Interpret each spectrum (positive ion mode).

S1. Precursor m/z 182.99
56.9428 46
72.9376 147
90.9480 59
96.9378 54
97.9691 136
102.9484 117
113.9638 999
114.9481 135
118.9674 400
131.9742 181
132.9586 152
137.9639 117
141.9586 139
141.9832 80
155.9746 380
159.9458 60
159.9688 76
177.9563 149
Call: Likely inorganic or metal-containing ion. It comes off at 7.8 min.

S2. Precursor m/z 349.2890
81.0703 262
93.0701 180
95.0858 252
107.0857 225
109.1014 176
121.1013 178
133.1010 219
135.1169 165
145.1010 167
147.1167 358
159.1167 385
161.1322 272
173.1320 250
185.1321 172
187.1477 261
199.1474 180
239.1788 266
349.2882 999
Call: Fragments with one fitting formula: 135.1169 C10H15+, 121.1013 C9H13+, 109.1014 C8H13+, 107.0857 C8H11+, 95.0858 C7H11+, 93.0701 C7H9+, 81.0703 C6H9+. No confident formula. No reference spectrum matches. It comes off at 7.7 min.

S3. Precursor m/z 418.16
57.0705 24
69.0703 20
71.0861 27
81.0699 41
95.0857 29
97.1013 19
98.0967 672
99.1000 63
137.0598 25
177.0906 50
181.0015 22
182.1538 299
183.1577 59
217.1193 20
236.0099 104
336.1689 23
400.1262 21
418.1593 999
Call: [M+Na]+ of C18H26N4O4S; best candidate, uncertain: CC(C)CC(=O)N1CCCC(COc2cccc3c2C(N)=NS(=O)(=O)N3)C1. What was isolated is the M+1 isotope of that ion. It comes off at 7.8 min.

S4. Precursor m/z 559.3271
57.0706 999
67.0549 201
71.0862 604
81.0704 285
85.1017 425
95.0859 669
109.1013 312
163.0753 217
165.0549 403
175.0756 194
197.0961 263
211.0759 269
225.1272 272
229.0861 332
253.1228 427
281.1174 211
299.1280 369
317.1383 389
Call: Fragments with one fitting formula: 109.1013 C8H13+, 95.0859 C7H11+, 85.1017 C6H13+, 81.0704 C6H9+, 67.0549 C5H7+. No confident formula. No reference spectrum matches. It comes off at 7.5 min.

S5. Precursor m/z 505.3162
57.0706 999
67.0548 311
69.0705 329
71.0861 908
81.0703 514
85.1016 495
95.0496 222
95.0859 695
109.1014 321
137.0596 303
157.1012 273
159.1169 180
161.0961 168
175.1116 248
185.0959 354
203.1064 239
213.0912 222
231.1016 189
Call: Fragments with one fitting formula: 161.0961 C11H13O+, 159.1169 C12H15+, 157.1012 C12H13+, 109.1014 C8H13+, 95.0859 C7H11+, 95.0496 C6H7O+, 85.1016 C6H13+, 81.0703 C6H9+, 71.0861 C5H11+, 69.0705 C5H9+, 67.0548 C5H7+. No confident formula. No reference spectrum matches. It comes off at 7.8 min.

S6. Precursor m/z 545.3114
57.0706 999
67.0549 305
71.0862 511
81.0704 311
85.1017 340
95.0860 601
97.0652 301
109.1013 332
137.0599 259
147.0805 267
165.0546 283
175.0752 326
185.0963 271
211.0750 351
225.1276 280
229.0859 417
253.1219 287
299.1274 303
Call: Fragments with one fitting formula: 147.0805 C10H11O+, 137.0599 C8H9O2+, 109.1013 C8H13+, 97.0652 C6H9O+, 95.0860 C7H11+, 85.1017 C6H13+, 81.0704 C6H9+, 71.0862 C5H11+. No confident formula. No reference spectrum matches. It comes off at 7.5 min.

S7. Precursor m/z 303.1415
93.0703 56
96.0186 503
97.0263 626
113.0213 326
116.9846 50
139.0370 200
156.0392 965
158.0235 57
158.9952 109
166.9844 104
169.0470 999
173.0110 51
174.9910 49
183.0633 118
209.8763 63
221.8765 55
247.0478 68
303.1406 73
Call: Fragments with one fitting formula: 93.0703 C7H9+. No confident formula. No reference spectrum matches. It comes off at 7.5 min.

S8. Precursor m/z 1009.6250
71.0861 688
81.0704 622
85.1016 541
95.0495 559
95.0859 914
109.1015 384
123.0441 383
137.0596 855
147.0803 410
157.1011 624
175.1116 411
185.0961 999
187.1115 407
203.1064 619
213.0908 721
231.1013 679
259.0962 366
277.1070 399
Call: Fragments with one fitting formula: 157.1011 C12H13+, 123.0441 C7H7O2+, 109.1015 C8H13+, 95.0859 C7H11+, 95.0495 C6H7O+, 85.1016 C6H13+, 81.0704 C6H9+, 71.0861 C5H11+. No confident formula. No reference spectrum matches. It comes off at 7.8 min.

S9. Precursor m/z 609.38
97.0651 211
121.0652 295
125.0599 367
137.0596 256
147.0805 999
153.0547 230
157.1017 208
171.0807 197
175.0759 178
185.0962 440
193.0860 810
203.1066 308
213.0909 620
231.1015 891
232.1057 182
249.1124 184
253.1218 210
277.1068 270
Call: Fragments with one fitting formula: 157.1017 C12H13+, 153.0547 C8H9O3+, 147.0805 C10H11O+, 125.0599 C7H9O2+, 121.0652 C8H9O+, 97.0651 C6H9O+. No confident formula. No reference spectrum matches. It comes off at 7.3 min.

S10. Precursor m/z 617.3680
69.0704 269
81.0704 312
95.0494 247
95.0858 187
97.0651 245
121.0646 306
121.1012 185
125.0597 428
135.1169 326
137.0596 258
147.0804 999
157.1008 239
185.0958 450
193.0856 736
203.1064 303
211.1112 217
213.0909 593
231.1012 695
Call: Fragments with one fitting formula: 147.0804 C10H11O+, 135.1169 C10H15+, 125.0597 C7H9O2+, 121.1012 C9H13+, 121.0646 C8H9O+, 97.0651 C6H9O+, 95.0858 C7H11+, 95.0494 C6H7O+, 81.0704 C6H9+, 69.0704 C5H9+. No confident formula. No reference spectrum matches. It comes off at 7.4 min.

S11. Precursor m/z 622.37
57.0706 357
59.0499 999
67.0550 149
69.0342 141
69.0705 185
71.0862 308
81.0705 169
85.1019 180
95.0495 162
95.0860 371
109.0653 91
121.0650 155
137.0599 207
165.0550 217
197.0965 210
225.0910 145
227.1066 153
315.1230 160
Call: Fragments with one fitting formula: 121.0650 C8H9O+, 109.0653 C7H9O+, 95.0860 C7H11+, 95.0495 C6H7O+, 85.1019 C6H13+, 81.0705 C6H9+, 71.0862 C5H11+, 69.0705 C5H9+. No confident formula. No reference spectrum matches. It comes off at 7.5 min.

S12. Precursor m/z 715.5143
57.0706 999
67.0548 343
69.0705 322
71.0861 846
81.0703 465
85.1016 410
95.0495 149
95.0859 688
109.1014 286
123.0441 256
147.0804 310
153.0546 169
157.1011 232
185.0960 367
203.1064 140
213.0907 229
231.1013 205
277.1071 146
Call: Fragments with one fitting formula: 157.1011 C12H13+, 153.0546 C8H9O3+, 147.0804 C10H11O+, 123.0441 C7H7O2+, 109.1014 C8H13+, 95.0859 C7H11+, 95.0495 C6H7O+, 85.1016 C6H13+, 81.0703 C6H9+, 71.0861 C5H11+, 69.0705 C5H9+, 67.0548 C5H7+. No confident formula. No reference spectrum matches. It comes off at 7.8 min.

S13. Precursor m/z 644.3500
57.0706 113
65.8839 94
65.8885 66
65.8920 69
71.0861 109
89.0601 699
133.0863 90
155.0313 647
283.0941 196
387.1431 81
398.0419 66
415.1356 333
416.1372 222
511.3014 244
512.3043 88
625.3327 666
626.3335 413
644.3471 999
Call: Fragments with one fitting formula: 133.0863 C6H13O3+, 89.0601 C4H9O2+, 71.0861 C5H11+. No confident formula. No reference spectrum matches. It comes off at 7.5 min.

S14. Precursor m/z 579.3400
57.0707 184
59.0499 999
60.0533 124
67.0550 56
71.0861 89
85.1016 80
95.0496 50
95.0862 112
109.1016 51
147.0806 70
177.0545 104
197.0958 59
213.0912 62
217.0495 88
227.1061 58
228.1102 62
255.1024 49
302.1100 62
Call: Fragments with one fitting formula: 109.1016 C8H13+, 95.0862 C7H11+, 85.1016 C6H13+, 71.0861 C5H11+. No confident formula. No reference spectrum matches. It comes off at 7.5 min.

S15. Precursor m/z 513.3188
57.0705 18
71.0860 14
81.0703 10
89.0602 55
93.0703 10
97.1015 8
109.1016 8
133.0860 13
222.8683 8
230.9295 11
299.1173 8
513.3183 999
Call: Fragments with one fitting formula: 133.0860 C6H13O3+, 109.1016 C8H13+, 97.1015 C7H13+, 93.0703 C7H9+, 89.0602 C4H9O2+, 81.0703 C6H9+, 71.0860 C5H11+. No confident formula. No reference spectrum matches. It comes off at 7.7 min.

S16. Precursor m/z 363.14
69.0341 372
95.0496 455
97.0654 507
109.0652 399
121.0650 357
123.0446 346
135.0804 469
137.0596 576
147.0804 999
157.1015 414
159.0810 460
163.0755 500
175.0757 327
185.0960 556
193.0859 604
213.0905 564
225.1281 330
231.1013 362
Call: Fragments with one fitting formula: 157.1015 C12H13+, 147.0804 C10H11O+, 135.0804 C9H11O+, 123.0446 C7H7O2+, 121.0650 C8H9O+, 109.0652 C7H9O+, 97.0654 C6H9O+, 95.0496 C6H7O+, 69.0341 C4H5O+. No confident formula. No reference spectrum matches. It comes off at 7.3 min.

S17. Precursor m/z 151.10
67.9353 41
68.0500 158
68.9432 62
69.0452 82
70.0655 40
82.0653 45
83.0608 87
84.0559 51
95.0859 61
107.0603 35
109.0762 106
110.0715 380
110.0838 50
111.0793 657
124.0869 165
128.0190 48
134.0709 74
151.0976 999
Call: Fragments with one fitting formula: 110.0715 C5H8N3+, 109.0762 C6H9N2+, 95.0859 C7H11+, 84.0559 C3H6N3+, 83.0608 C4H7N2+, 82.0653 C5H8N+, 70.0655 C4H8N+, 69.0452 C3H5N2+, 68.0500 C4H6N+. No confident formula. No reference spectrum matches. It comes off at 7.7 min.

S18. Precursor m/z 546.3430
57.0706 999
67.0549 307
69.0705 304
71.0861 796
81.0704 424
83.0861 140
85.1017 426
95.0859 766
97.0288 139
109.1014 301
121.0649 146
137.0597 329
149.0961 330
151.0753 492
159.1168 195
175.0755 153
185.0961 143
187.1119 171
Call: Fragments with one fitting formula: 159.1168 C12H15+, 149.0961 C10H13O+, 121.0649 C8H9O+, 109.1014 C8H13+, 97.0288 C5H5O2+, 95.0859 C7H11+, 85.1017 C6H13+, 83.0861 C6H11+, 81.0704 C6H9+, 71.0861 C5H11+, 69.0705 C5H9+. No confident formula. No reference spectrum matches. It comes off at 7.8 min.

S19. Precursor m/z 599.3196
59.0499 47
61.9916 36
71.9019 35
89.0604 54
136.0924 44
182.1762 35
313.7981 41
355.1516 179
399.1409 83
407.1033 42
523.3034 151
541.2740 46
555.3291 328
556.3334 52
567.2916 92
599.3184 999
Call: Fragments with one fitting formula: 89.0604 C4H9O2+. No confident formula. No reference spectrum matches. It comes off at 7.4 min.

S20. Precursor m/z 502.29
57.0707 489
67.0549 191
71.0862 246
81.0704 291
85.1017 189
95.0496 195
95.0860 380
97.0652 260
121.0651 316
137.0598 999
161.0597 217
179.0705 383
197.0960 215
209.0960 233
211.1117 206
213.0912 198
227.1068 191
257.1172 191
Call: Fragments with one fitting formula: 121.0651 C8H9O+, 97.0652 C6H9O+, 95.0860 C7H11+, 95.0496 C6H7O+, 85.1017 C6H13+, 81.0704 C6H9+, 71.0862 C5H11+. No confident formula. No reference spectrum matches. It comes off at 7.4 min.

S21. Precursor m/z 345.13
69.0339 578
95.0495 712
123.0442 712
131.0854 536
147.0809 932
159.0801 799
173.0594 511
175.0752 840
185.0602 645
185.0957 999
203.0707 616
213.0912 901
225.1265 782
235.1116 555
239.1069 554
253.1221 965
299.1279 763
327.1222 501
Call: Likely calcium adduct ion: CaC17H25N2OS+. It comes off at 7.4 min.

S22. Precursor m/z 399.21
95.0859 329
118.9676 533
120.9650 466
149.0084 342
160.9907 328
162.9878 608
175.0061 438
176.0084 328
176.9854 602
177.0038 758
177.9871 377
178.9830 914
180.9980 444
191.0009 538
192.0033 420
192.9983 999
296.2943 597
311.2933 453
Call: Fragments with one fitting formula: 95.0859 C7H11+. No confident formula. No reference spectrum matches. It comes off at 7.7 min.

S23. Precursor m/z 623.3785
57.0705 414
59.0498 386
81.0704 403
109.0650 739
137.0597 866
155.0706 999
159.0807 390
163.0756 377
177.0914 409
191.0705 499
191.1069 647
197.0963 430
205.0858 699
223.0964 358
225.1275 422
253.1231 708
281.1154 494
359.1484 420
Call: Fragments with one fitting formula: 155.0706 C8H11O3+, 109.0650 C7H9O+, 81.0704 C6H9+. No confident formula. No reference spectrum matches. It comes off at 7.4 min.

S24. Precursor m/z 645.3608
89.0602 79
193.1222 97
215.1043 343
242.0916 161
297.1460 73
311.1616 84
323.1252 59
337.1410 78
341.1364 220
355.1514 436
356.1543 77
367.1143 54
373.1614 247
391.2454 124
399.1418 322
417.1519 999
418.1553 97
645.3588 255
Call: Fragments with one fitting formula: 89.0602 C4H9O2+. No confident formula. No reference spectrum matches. It comes off at 7.4 min.

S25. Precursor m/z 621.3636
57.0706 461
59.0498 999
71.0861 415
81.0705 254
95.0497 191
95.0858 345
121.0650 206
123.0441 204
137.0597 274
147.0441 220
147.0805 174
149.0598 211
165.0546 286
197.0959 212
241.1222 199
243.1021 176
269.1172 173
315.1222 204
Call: Fragments with one fitting formula: 147.0805 C10H11O+, 123.0441 C7H7O2+, 121.0650 C8H9O+, 95.0858 C7H11+, 95.0497 C6H7O+, 81.0705 C6H9+, 71.0861 C5H11+. No confident formula. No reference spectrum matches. It comes off at 7.5 min.

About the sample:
Sample origin: Euphorbiaceae
MS platform: Q-Exactive Plus
Preparation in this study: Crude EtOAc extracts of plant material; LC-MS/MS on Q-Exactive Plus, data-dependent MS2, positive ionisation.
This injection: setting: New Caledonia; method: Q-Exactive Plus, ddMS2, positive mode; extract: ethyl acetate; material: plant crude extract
Project: New Caledonian Euphorbiaceae part2
Repository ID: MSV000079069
